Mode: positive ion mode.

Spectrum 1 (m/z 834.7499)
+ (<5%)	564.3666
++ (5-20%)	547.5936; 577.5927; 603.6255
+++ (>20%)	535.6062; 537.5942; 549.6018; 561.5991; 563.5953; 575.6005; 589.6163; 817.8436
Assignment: Tentative composition C52H100NO6+. Retention 69.3 min.

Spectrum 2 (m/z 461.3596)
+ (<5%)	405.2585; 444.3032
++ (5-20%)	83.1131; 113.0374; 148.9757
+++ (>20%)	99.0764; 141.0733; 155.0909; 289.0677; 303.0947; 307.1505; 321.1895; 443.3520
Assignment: Ion formula C29H49O4+; adduct and structure open. This scan alone may not settle the call. Much of the strong signal is not assigned to this ion. Retention 69.3 min.

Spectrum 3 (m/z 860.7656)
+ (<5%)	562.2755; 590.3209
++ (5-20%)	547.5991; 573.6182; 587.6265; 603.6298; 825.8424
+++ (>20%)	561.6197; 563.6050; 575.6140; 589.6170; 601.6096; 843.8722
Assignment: Ion formula C54H102NO6+; adduct and structure open. This scan alone may not settle the call. Retention 69.3 min.

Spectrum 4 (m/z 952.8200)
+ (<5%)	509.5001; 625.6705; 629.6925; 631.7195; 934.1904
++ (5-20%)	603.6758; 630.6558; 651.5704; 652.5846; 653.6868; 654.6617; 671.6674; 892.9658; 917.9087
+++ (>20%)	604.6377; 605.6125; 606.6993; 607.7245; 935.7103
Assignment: Tentative composition C61H108NO6+. The selected precursor is its M+2 isotope peak. Retention 69.4 min.

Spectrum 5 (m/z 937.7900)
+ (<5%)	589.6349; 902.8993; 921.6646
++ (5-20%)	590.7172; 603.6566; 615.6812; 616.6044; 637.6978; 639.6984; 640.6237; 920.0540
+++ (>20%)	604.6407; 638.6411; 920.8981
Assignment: Tentative composition C59H105N2O6+. This ion alone may not settle the call. Retention 69.4 min.

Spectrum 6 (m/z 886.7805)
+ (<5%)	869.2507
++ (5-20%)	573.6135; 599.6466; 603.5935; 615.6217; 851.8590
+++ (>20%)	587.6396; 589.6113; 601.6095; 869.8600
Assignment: Tentative composition C56H104NO6+. This scan alone may not settle the call. Retention 69.5 min.

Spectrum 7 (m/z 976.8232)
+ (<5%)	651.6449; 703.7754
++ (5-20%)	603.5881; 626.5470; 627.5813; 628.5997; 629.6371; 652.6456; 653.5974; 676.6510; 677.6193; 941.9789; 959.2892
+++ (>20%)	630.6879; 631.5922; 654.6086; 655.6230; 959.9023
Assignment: Tentative composition C61H111NNaO6+. This ion alone may not settle the call. Retention 69.5 min.

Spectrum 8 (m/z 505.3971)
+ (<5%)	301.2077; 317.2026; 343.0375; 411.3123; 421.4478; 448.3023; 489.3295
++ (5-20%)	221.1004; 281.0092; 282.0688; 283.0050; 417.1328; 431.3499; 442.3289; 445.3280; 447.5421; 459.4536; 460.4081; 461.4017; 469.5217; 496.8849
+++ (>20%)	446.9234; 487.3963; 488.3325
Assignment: Tentative composition C30H53N2O4+. Much of the strong signal is not assigned to this ion. Retention 69.6 min.

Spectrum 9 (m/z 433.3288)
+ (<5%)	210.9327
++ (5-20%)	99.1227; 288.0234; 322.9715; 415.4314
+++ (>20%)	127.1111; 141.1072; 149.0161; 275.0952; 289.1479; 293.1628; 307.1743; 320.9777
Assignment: Tentative composition C27H45O4+. Much of the strong signal is not assigned to this ion. Retention 69.6 min.

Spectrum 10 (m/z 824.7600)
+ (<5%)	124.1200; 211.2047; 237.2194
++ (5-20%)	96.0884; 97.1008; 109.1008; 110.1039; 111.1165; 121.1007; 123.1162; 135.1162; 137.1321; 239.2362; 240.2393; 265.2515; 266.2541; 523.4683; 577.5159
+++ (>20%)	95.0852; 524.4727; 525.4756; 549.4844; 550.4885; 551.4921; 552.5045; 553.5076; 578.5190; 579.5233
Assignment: Tentative composition C51H100NO6+. The selected precursor is its M+2 isotope peak. Retention 69.6 min.

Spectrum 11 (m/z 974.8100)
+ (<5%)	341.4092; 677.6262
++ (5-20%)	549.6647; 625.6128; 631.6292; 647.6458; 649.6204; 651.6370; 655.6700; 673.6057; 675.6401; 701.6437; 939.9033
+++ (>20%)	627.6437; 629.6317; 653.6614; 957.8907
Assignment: Tentative composition C63H108NO6+. Retention 69.6 min.

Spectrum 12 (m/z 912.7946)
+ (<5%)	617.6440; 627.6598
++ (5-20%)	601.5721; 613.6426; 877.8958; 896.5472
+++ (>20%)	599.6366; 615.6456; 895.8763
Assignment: Tentative composition C58H106NO6+. Retention 69.6 min.

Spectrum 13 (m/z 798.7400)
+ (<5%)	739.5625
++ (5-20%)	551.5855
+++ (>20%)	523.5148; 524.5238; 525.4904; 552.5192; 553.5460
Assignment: Tentative composition C49H98NO6+. The selected precursor is its M+2 isotope peak. Retention 69.7 min.

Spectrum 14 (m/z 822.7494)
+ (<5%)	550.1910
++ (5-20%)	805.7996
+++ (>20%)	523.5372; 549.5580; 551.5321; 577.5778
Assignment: Ion formula C51H100NO6+; adduct and structure open. This scan alone may not settle the call. Retention 69.7 min.
Peak formulas, by exact mass: 549.5580 C37H73O2+

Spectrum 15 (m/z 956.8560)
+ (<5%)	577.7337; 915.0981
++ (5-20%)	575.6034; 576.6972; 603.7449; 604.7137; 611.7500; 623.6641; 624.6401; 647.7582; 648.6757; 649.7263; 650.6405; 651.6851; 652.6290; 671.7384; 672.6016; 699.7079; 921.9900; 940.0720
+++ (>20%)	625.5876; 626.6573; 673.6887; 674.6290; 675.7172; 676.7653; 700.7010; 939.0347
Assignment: Tentative composition C61H114NO6+. Retention 69.8 min.
Peak formulas, by exact mass: 676.7653 C47H98N+ | 674.6290 C40H84NO6+ | 672.6016 C44H80O4+• | 671.7384 C48H95+ | 650.6405 C42H84NO3+ | 626.6573 C44H84N+ | 625.5876 C43H77O2+ | 624.6401 C44H82N+

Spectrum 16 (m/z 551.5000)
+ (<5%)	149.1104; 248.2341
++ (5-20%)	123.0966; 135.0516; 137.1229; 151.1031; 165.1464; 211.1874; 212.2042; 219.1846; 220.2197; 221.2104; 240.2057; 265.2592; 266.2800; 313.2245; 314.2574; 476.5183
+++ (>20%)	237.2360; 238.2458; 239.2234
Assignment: Ion formula C35H67O4+; adduct and structure open. This scan alone may not settle the call. Retention 69.8 min.

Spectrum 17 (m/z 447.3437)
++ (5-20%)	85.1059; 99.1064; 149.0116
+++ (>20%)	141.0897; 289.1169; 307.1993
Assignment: Tentative composition C28H47O4+. This scan alone may not settle the call. Much of the strong signal is not assigned to this ion. Retention 69.9 min.

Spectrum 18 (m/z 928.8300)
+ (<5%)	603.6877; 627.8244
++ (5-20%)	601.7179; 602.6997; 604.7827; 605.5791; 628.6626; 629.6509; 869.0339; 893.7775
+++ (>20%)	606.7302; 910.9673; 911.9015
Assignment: Tentative composition C59H110NO6+. Much of the strong signal is not assigned to this ion. Retention 69.9 min.

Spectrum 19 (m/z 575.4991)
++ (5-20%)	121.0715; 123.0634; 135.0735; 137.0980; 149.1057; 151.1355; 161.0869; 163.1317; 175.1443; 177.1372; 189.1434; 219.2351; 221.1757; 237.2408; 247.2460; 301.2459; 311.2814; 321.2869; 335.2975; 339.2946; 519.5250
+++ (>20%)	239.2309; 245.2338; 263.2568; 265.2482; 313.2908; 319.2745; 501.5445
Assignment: Ion formula C37H67O4+; adduct and structure open. This scan alone may not settle the call. Much of the strong signal is not assigned to this ion. Retention 69.9 min.

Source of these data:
Species: Mus musculus
MS platform: LTQ Orbitrap Velos
Study design: Mouse lungs were collected after infection with wild-type H7N9 influenza virus, mutant H7N9 viruses or mock inoculum. Lipidomics was measured at 1, 2, 4 and 7 days post infection to follow the host lipid response over time.
Run details: material: lung; method: lipidomics LC-MS/MS positive mode, LTQ Orbitrap Velos; time: 1 days
Data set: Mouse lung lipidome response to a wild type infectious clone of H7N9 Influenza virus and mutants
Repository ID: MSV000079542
